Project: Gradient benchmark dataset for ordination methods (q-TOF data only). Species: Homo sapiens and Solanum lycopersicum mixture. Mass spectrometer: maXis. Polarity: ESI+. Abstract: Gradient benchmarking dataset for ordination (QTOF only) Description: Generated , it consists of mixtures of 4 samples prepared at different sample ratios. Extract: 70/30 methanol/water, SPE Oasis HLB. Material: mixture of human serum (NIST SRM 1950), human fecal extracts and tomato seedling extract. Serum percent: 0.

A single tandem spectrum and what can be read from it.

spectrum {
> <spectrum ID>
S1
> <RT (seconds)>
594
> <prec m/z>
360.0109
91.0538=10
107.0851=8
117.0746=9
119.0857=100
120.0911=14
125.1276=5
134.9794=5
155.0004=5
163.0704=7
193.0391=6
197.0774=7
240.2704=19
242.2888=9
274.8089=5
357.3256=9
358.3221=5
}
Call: Low-mass fragments fit 119.0857 C9H11+, 107.0851 C8H11+, 91.0538 C7H7+. No formula scored well. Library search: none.
